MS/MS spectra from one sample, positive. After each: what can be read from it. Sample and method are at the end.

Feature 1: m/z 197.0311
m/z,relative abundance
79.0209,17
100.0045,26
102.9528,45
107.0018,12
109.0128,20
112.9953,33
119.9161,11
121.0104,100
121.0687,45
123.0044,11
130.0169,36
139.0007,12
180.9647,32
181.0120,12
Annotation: No confident formula. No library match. tR 0.6 min.

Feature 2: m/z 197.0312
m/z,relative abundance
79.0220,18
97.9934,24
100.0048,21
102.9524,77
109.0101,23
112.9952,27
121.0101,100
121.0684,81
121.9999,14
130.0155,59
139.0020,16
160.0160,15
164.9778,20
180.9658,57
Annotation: Precursor loses C2H5NO2 to 121.9999. No confident formula. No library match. tR 0.7 min.

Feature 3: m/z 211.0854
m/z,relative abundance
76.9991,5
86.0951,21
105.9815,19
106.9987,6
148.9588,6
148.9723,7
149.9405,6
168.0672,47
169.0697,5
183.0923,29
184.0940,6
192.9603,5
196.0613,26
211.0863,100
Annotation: Ion C13H11N2O+, likely [M+H]+ of C13H10N2O; structure open. tR 0.7 min.

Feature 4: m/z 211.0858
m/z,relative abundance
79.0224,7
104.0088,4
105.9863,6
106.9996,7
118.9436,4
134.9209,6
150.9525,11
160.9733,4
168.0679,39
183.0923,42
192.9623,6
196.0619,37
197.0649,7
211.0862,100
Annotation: Ion C13H11N2O+, likely [M+H]+ of C13H10N2O; structure open. tR 0.8 min.

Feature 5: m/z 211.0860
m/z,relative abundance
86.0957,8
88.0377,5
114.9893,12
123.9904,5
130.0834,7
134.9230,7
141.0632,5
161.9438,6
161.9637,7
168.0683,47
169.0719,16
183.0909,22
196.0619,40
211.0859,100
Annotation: Ion C13H11N2O+, likely [M+H]+ of C13H10N2O; structure open. tR 0.8 min.

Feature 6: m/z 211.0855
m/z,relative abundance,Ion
105.9793,9,
114.9848,8,
129.0460,5,
144.9867,6,
154.0626,5,
168.0677,61,C11H8N2+•
169.0678,7,
181.0765,9,
182.0835,6,
183.0920,24,
184.0959,5,
196.0627,61,C12H8N2O+•
197.0666,8,
211.0865,100,precursor
Annotation: Ion C13H11N2O+, likely [M+H]+ of C13H10N2O; structure open. A better scan would help confirm this. tR 0.8 min.
Ranked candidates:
- Pyocyanin, C[n+]1c2ccccc2nc2c([O-])cccc21 as [M+H]+: 25%
- 2-Methoxyphenazine, COc1ccc2nc3ccccc3nc2c1 as [M+H]+: 3%
- C[n+]1c2ccccc2nc2cc(O)ccc21 as [M]+: 3%
- something else: 69%

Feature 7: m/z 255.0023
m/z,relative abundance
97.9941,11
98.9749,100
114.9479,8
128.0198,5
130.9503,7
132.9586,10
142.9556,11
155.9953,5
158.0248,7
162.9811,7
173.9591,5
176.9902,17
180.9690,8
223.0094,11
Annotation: Reads as inorganic or metal-containing ion. tR 1.0 min.

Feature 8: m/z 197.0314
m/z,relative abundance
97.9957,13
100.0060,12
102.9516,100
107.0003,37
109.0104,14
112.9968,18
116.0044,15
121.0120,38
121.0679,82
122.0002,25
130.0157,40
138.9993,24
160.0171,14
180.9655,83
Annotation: Precursor loses C2H5NO2 to 122.0002. No confident formula. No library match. tR 1.0 min.

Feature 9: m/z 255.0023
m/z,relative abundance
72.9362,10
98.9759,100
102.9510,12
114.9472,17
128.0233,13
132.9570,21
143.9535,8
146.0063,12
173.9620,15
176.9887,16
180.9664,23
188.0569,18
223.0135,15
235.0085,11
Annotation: Reads as inorganic or metal-containing ion. A better scan would help confirm this. tR 1.0 min.

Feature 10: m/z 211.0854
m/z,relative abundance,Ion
86.0970,4,
105.9804,7,
114.9860,7,
127.9553,4,
149.9436,4,
168.0677,67,C11H8N2+•
169.0718,8,
182.0851,6,
183.0913,45,C12H11N2+ (loss of CO)
184.0947,6,
192.9622,6,
196.0627,42,C12H8N2O+•
197.0647,11,
211.0858,100,precursor
Annotation: [M+H]+ of C13H10N2O, probably Pyocyanin, C[n+]1c2ccccc2nc2c([O-])cccc21. A better scan would help confirm this. tR 1.0 min.
Ranked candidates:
- Pyocyanin, C[n+]1c2ccccc2nc2c([O-])cccc21 as [M+H]+: 70%
- C[n+]1c2ccccc2nc2cc(O)ccc21 as [M]+: 8%
- something else: 22%

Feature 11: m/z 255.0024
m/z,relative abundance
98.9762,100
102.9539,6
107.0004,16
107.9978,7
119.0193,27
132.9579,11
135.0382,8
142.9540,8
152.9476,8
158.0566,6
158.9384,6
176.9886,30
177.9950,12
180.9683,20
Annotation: Reads as inorganic or metal-containing ion. A better scan would help confirm this. tR 1.0 min.

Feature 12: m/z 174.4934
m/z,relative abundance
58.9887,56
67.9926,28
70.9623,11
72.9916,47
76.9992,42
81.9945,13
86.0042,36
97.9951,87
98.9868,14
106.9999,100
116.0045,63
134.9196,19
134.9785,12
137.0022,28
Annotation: No confident formula. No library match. tR 1.1 min.

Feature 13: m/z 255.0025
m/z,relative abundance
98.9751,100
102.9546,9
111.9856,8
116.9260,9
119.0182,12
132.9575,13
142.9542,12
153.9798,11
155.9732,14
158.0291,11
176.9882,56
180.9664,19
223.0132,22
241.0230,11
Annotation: Reads as inorganic or metal-containing ion. A better scan would help confirm this. tR 1.3 min.

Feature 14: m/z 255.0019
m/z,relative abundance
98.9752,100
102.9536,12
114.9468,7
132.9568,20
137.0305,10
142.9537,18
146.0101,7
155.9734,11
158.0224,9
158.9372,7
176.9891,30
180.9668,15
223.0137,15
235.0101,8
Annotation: Reads as inorganic or metal-containing ion. A better scan would help confirm this. tR 1.3 min.

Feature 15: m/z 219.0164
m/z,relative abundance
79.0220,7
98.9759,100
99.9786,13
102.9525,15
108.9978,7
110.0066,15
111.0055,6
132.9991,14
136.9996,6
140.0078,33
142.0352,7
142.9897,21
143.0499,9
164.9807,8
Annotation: Reads as inorganic or metal-containing ion. A better scan would help confirm this. tR 1.4 min.

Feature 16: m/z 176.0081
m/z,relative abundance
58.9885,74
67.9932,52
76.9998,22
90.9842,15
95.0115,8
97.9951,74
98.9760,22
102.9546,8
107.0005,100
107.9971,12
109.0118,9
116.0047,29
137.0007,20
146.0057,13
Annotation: No confident formula. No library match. tR 1.5 min.

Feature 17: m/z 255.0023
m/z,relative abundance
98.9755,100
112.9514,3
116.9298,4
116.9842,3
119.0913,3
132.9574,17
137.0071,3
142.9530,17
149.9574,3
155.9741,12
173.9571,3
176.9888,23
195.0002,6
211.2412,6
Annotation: Reads as inorganic or metal-containing ion. tR 1.6 min.

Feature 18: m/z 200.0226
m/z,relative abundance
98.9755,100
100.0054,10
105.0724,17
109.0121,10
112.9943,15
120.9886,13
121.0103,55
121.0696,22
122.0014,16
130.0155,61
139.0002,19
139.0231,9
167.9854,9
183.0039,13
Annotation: Reads as inorganic or metal-containing ion. A better scan would help confirm this. tR 1.6 min.

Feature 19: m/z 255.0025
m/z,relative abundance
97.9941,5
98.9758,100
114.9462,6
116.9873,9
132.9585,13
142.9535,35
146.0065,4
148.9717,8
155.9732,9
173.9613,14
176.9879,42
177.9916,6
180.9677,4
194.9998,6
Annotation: Reads as inorganic or metal-containing ion. tR 1.6 min.

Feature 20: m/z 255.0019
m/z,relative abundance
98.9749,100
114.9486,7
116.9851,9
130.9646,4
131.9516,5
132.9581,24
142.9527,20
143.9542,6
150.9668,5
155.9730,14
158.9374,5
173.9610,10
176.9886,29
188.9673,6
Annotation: Reads as inorganic or metal-containing ion. tR 1.6 min.

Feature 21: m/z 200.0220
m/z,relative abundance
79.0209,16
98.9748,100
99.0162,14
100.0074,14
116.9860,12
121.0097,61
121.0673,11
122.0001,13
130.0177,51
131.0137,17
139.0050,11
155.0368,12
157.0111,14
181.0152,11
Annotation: Reads as inorganic or metal-containing ion. A better scan would help confirm this. tR 1.6 min.

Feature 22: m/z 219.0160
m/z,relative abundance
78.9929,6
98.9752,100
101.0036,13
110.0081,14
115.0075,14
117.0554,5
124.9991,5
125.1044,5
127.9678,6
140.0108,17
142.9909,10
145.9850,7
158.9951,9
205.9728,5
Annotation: Reads as inorganic or metal-containing ion. A better scan would help confirm this. tR 1.7 min.

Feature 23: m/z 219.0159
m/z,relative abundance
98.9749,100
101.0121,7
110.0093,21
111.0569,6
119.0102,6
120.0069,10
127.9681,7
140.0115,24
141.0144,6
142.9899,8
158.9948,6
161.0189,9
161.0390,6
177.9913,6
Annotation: Reads as inorganic or metal-containing ion. A better scan would help confirm this. tR 1.8 min.

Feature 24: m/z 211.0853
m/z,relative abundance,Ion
86.0975,11,
104.9871,2,
161.9515,2,
166.0178,2,
168.0668,81,C11H8N2+•
169.0702,6,
181.0751,4,C12H9N2+ (loss of CH2O)
182.0811,6,
183.0913,52,C12H11N2+ (loss of CO)
184.0940,8,
193.0759,3,C13H9N2+ (loss of H2O)
196.0625,51,C12H8N2O+•
197.0682,8,
211.0857,100,precursor
Annotation: Ion C13H11N2O+, likely [M+H]+ of C13H10N2O; structure open. A better scan would help confirm this. tR 1.8 min.
Ranked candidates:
- Pyocyanin, C[n+]1c2ccccc2nc2c([O-])cccc21 as [M+H]+: 32%
- C[n+]1c2ccccc2nc2cc(O)ccc21 as [M]+: 9%
- something else: 59%

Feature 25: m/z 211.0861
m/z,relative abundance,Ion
79.0249,4,
86.0962,12,
105.9794,5,
132.1019,4,
142.0557,3,
142.9842,3,
166.0647,3,
168.0672,79,C11H8N2+•
183.0901,40,C12H11N2+ (loss of CO)
184.0964,9,
193.0753,4,C13H9N2+ (loss of H2O)
196.0622,56,C12H8N2O+•
197.0671,15,
211.0851,100,precursor
Annotation: Ion C13H11N2O+, likely [M+H]+ of C13H10N2O; structure open. A better scan would help confirm this. tR 1.8 min.
Ranked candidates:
- Pyocyanin, C[n+]1c2ccccc2nc2c([O-])cccc21 as [M+H]+: 29%
- C[n+]1c2ccccc2nc2cc(O)ccc21 as [M]+: 8%
- something else: 63%

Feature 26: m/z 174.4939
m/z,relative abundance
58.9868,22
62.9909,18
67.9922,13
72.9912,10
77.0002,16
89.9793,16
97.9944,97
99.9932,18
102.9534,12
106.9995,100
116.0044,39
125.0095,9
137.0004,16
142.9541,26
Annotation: No confident formula. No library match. tR 1.8 min.

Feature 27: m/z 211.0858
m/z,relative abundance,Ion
86.0966,6,
112.9510,3,
114.9835,3,
129.0480,3,
133.0421,5,
168.0678,55,C11H8N2+•
169.0695,6,
181.0710,3,
182.0851,4,
183.0917,39,C12H11N2+ (loss of CO)
184.0945,8,
196.0621,70,C12H8N2O+•
197.0680,3,
211.0865,100,precursor
Annotation: Ion C13H11N2O+, likely [M+H]+ of C13H10N2O; structure open. A better scan would help confirm this. tR 1.8 min.
Ranked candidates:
- Pyocyanin, C[n+]1c2ccccc2nc2c([O-])cccc21 as [M+H]+: 32%
- C[n+]1c2ccccc2nc2cc(O)ccc21 as [M]+: 9%
- something else: 59%

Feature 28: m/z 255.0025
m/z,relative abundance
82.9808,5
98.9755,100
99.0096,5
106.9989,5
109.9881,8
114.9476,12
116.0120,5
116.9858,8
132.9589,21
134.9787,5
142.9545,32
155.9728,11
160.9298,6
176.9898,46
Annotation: Reads as inorganic or metal-containing ion. tR 1.9 min.

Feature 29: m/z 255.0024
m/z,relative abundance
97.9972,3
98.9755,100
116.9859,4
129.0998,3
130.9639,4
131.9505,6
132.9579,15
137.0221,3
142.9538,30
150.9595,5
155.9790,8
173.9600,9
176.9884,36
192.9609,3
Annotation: Reads as inorganic or metal-containing ion. tR 1.9 min.

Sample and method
Mass spectrometer: impact
Preparation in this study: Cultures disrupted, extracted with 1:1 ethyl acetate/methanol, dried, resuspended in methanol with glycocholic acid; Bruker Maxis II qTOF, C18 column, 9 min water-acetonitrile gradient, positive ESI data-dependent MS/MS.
Run details: setting: static 24-well plate, 37 C; run type: standard; material: PA mix standards: phenazines, quinolones, homoserine lactones, rhamnolipids; time: 72 h
Project: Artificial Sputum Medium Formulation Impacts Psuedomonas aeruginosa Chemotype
